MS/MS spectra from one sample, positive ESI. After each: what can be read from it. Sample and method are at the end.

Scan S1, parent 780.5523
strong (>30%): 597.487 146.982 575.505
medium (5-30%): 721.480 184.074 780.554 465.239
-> C42H80NNaO8P+; most likely C42H80NO8P as [M+Na]+. No structure assigned. Class: Glycerophospholipids. Confidence 0.83. Elutes at 1155 s.
Assigned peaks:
  146.982 = C2H5NaO4P+
  465.239 = C23H39NaO6P+
  575.505 = C37H67O4+
  721.480 = C39H71NaO8P+ (loss of C3H9N)
  780.554 = C42H80NNaO8P+ precursor

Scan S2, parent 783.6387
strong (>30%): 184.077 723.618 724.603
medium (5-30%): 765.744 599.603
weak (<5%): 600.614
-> C45H88N2O6P+; most likely C45H87N2O6P as [M+H]+. No structure assigned. Class: Sphingolipids. A better scan would help confirm this. Confidence 0.85. Elutes at 1242 s.
Assigned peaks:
  184.077 = C12H10NO+
  723.618 = C43H84N2O4P+ (loss of C2H4O2)
  724.603 = C43H83NO5P+ (loss of C2H5NO)

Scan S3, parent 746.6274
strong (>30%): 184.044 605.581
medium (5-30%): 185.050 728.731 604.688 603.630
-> Ion formula probably C42H86N2O6P+. What was isolated is the M+1 isotope of that ion. Confidence 0.55. Elutes at 1277 s.

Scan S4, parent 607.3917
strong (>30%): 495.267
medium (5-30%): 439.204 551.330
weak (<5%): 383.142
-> C38H56O4P+; most likely C38H55O4P as [M+H]+. No structure assigned. Confidence 0.88. Elutes at 1268 s.
Assigned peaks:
  439.204 = C26H32O4P+
  495.267 = C30H40O4P+
  551.330 = C34H48O4P+ (loss of C4H8)
Possible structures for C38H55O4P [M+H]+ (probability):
  CC(C)(C)c1ccc(OP(=O)(Oc2ccc(C(C)(C)C)cc2C(C)(C)C)Oc2ccc(C(C)(C)C)cc2C(C)(C)C)cc1 (in silico): 0.16
  (2-tert-butylphenyl) bis(2,4-ditert-butylphenyl) phosphate, CC(C)(C)c1ccc(OP(=O)(Oc2ccccc2C(C)(C)C)Oc2ccc(C(C)(C)C)cc2C(C)(C)C)c(C(C)(C)C)c1: 0.04
  other: 0.80

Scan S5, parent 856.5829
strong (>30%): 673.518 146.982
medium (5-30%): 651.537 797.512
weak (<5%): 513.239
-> A weak lead: PC 40:6, C48H84NO8P, [M+Na]+. Confidence 0.61. Elutes at 1212 s.
Assigned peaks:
  146.982 = C2H5NaO4P+
  651.537 = C43H71O4+
  797.512 = C45H75NaO8P+ (loss of C3H9N)

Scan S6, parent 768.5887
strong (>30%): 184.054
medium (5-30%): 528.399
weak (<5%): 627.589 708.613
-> Ion formula probably C44H83NO7P+. A better scan would help confirm this. Some main peaks are unassigned, so the spectrum may be mixed. Elutes at 1226 s.

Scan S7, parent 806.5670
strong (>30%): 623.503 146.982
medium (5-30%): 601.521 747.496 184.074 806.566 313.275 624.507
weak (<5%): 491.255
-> Ion formula probably C44H82NNaO8P+. Class: Glycerophospholipids. Confidence 0.74. Elutes at 1184 s.
Assigned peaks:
  146.982 = C2H5NaO4P+
  313.275 = C19H37O3+
  491.255 = C25H41NaO6P+
  601.521 = C39H69O4+
  747.496 = C41H73NaO8P+ (loss of C3H9N)
  806.566 = C44H82NNaO8P+ precursor

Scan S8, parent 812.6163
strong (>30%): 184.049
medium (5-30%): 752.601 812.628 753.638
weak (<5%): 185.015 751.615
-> Ion formula C46H87NO8P+; adduct and structure open. A better scan would help confirm this. Confidence 0.96. Elutes at 1263 s.

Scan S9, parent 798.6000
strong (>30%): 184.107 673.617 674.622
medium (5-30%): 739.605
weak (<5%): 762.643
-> Ion formula probably C45H85NO8P+. A better scan would help confirm this. Some main peaks are unassigned, so the spectrum may be mixed. Elutes at 1211 s.

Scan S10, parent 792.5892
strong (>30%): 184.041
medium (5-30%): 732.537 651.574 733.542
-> Ion formula probably C46H83NO7P+. A better scan would help confirm this. Elutes at 1168 s.

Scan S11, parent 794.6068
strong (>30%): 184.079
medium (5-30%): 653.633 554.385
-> Ion formula probably C46H85NO7P+. A better scan would help confirm this. Some main peaks are unassigned, so the spectrum may be mixed. Elutes at 1261 s.

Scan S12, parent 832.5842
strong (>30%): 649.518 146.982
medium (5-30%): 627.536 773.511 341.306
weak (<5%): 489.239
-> A weak lead: PC 38:4, C46H84NO8P, [M+Na]+. Confidence 0.50. Elutes at 1246 s.
Assigned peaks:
  146.982 = C2H5NaO4P+
  341.306 = C21H41O3+
  489.239 = C25H39NaO6P+
  627.536 = C41H71O4+
  773.511 = C43H75NaO8P+ (loss of C3H9N)

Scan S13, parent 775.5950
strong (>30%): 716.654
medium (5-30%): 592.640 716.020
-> Ion formula C42H84N2O8P+; adduct and structure open. A better scan would help confirm this. Some main peaks are unassigned, so the spectrum may be mixed. Elutes at 1161 s.

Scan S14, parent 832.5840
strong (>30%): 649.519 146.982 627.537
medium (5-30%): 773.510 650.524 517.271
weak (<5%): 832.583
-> Ion formula C46H84NNaO8P+; adduct and structure open. Class: Glycerophospholipids. Confidence 0.91. Elutes at 1205 s.
Assigned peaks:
  146.982 = C2H5NaO4P+
  517.271 = C27H43NaO6P+
  627.537 = C41H71O4+
  773.510 = C43H75NaO8P+ (loss of C3H9N)
  832.583 = C46H84NNaO8P+ precursor

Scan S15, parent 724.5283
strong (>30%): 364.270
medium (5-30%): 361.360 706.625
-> Ion formula probably C41H75NO7P+. Elutes at 1209 s.

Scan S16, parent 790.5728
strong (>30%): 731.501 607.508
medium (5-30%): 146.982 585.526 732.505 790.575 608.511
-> C44H82NNaO7P+; most likely C44H82NO7P as [M+Na]+. No structure assigned. Class: Glycerophospholipids. Confidence 0.77. Elutes at 1196 s.
Assigned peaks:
  146.982 = C2H5NaO4P+
  585.526 = C39H69O3+
  731.501 = C41H73NaO7P+ (loss of C3H9N)
  790.575 = C44H82NNaO7P+ precursor

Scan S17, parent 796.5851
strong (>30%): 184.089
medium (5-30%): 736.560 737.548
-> Ion formula probably C45H83NO8P+. Elutes at 1179 s.
Assigned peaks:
  737.548 = C43H78O7P+ (loss of C2H5NO)

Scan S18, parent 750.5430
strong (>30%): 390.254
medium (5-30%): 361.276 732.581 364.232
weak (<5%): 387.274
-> Ion formula C43H77NO7P+; adduct and structure open. A better scan would help confirm this. Confidence 0.91. Elutes at 1228 s.
Assigned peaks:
  361.276 = C26H35N+•

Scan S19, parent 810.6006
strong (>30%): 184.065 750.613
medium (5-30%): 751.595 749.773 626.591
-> Ion formula probably C46H85NO8P+. Class: Glycerophospholipids. Confidence 0.82. Elutes at 1231 s.

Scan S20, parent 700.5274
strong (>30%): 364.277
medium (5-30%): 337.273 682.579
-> Ion formula C39H75NO7P+; adduct and structure open. Class: Glycerophospholipids. A better scan would help confirm this. Confidence 0.92. Elutes at 1227 s.
Assigned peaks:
  337.273 = C21H37O3+

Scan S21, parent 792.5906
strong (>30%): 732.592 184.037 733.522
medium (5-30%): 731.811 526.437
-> Ion formula probably C46H83NO7P+. Elutes at 1193 s.

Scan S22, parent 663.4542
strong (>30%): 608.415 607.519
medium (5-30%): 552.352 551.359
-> [M+H]+ of C42H63O4P, probably Tris(2,4-di-tert-butylphenyl)phosphate, CC(C)(C)c1ccc(OP(=O)(Oc2ccc(C(C)(C)C)cc2C(C)(C)C)Oc2ccc(C(C)(C)C)cc2C(C)(C)C)c(C(C)(C)C)c1. A better scan would help confirm this. Confidence 0.78. Elutes at 1265 s.
Possible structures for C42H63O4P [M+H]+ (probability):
  Tris(2,4-di-tert-butylphenyl)phosphate, CC(C)(C)c1ccc(OP(=O)(Oc2ccc(C(C)(C)C)cc2C(C)(C)C)Oc2ccc(C(C)(C)C)cc2C(C)(C)C)c(C(C)(C)C)c1: 0.78
  other: 0.22

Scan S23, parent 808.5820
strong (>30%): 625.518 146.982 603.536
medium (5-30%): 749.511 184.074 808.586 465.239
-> C44H84NNaO8P+; most likely C44H84NO8P as [M+Na]+. No structure assigned. Class: Glycerophospholipids. Confidence 0.70. Elutes at 1259 s.
Assigned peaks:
  146.982 = C2H5NaO4P+
  465.239 = C23H39NaO6P+
  603.536 = C39H71O4+
  749.511 = C41H75NaO8P+ (loss of C3H9N)
  808.586 = C44H84NNaO8P+ precursor

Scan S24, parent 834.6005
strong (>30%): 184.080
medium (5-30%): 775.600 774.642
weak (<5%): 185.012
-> Ion formula probably C48H85NO8P+. A better scan would help confirm this. Elutes at 1207 s.

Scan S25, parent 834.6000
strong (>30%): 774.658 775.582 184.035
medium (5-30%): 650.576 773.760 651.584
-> Ion formula probably C48H85NO8P+. A better scan would help confirm this. Elutes at 1187 s.

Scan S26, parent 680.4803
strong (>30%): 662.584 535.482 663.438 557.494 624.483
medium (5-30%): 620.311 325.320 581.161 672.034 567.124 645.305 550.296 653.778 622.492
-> Ion formula probably C42H67NO4P+. This ion alone may not settle the call. Elutes at 1270 s.

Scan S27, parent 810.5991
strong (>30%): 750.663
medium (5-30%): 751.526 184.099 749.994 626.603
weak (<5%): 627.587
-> Ion formula probably C46H85NO8P+. Some main peaks are unassigned, so the spectrum may be mixed. Elutes at 1263 s.

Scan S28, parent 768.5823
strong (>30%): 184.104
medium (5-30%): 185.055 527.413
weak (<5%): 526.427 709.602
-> Ion formula probably C44H81NO7P+. What was isolated is the M+2 isotope of that ion. Elutes at 1178 s.

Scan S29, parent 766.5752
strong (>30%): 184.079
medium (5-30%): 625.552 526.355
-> Ion formula probably C44H81NO7P+. A better scan would help confirm this. Some main peaks are unassigned, so the spectrum may be mixed. Elutes at 1183 s.

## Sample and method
Organism or sample type: Homo sapiens
Acquired on: LTQ Velos ETD
Sample: method: LC-MS/MS lipidomics positive mode; material: blood plasma; clinical group: reference population, no known metabolic disease
Study: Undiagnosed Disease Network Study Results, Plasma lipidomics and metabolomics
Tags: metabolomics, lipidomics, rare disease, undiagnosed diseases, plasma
